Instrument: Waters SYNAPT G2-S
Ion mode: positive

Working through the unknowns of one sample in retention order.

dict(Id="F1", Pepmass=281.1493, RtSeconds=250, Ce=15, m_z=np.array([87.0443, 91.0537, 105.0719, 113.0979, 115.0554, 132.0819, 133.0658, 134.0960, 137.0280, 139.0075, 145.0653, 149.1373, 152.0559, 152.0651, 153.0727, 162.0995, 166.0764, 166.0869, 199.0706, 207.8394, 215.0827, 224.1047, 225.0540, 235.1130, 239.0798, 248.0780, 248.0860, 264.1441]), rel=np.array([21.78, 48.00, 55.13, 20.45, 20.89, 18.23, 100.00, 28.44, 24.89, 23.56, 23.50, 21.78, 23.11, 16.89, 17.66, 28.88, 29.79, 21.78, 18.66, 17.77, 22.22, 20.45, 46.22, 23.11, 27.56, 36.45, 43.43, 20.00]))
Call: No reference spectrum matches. Formula: undetermined. Small ions: 132.0819 C9H10N+, 87.0443 C4H7O2+.

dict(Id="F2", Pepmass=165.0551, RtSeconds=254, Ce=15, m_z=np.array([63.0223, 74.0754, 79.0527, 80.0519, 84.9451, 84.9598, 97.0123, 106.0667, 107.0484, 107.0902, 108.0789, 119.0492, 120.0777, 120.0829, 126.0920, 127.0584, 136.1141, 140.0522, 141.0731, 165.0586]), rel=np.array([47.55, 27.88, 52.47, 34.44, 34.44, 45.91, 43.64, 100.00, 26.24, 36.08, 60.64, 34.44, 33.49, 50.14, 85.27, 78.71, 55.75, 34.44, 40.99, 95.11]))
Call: Ion formula probably C9H9O3+. Possibly formed in the source. Some main peaks are unassigned, so the spectrum may be mixed.

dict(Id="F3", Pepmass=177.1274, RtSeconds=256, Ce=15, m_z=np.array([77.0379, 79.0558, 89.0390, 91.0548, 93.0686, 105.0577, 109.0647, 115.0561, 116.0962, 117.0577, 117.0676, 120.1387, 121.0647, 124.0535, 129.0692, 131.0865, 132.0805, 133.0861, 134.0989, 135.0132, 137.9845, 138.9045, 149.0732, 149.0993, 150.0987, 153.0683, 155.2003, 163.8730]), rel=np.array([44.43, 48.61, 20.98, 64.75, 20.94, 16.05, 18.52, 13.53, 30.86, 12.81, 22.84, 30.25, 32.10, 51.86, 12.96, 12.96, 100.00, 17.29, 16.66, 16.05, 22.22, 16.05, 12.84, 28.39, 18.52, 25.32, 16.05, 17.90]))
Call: Main product ions: 91.0548 C7H7+, 77.0379 C6H5+. Ion formula probably C12H17O+. Some main peaks are unassigned, so the spectrum may be mixed.

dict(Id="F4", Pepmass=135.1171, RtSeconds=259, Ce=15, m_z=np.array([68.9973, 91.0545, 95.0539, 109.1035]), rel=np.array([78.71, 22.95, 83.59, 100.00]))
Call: Ion formula probably C10H15+. Some main peaks are unassigned, so the spectrum may be mixed.

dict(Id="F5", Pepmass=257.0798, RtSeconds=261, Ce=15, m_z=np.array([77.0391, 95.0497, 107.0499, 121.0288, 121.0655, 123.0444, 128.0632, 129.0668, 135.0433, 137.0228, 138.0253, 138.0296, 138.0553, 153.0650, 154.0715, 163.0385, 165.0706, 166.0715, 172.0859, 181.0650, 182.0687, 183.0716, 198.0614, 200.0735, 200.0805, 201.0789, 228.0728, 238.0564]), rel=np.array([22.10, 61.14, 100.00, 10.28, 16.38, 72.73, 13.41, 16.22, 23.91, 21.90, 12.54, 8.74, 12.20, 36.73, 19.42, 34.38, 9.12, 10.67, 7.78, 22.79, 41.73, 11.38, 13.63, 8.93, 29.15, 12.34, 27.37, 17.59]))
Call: Peaks explained: 123.0444 C7H7O2+, 107.0499 C7H7O+. C15H13O4+; most likely C15H12O4 as [M+H]+. No structure assigned. Confidence 0.80.
Candidates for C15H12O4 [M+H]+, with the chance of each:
Dihydrodaidzein, O=C1c2ccc(O)cc2OCC1c1ccc(O)cc1: 41%
6-hydroxy-3-(4-hydroxyphenyl)-2,3-dihydrochromen-4-one, O=C1c2cc(O)ccc2OCC1c1ccc(O)cc1: 8%
5-hydroxy-3-(4-hydroxyphenyl)-2,3-dihydrochromen-4-one, O=C1c2c(O)cccc2OCC1c1ccc(O)cc1: 6%
not listed: 45%

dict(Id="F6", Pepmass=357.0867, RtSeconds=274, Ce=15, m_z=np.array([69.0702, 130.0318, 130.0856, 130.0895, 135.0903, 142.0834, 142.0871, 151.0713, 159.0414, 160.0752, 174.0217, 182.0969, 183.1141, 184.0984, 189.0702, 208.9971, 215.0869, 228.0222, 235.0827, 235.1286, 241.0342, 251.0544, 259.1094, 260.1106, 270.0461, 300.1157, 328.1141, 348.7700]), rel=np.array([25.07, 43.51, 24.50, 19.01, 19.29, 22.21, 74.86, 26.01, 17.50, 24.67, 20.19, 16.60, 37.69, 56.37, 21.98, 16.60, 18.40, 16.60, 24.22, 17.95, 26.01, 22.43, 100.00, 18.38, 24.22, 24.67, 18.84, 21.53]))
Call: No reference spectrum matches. Formula: undetermined. Mass differences fit H3PO4 to 259.1094. Small ions: 69.0702 C5H9+.

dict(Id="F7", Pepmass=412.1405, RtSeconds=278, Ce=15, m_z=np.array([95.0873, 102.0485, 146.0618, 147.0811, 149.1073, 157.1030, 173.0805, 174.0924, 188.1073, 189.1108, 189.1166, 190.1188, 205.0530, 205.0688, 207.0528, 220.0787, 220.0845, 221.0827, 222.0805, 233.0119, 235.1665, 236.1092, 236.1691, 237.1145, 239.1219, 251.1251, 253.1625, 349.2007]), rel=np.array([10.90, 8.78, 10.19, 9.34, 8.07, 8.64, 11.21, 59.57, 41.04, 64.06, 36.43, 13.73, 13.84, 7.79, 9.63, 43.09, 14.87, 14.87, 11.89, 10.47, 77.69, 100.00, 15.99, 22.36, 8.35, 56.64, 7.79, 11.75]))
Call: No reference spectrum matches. Formula: undetermined. Mass differences fit C6H8O6 to 236.1092.

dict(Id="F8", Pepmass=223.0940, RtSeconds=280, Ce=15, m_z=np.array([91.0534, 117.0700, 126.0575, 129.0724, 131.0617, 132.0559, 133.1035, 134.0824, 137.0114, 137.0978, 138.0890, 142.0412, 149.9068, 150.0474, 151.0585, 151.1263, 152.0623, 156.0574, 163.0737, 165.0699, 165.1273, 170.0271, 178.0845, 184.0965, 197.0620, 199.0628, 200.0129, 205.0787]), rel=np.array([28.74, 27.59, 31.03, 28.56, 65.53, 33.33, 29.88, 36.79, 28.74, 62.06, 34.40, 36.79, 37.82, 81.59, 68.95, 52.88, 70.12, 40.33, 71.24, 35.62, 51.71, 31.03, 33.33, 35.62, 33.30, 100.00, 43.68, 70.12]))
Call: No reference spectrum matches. Formula: undetermined. Mass differences fit C2H4O2 to 163.0737. The spectrum may be mixed.
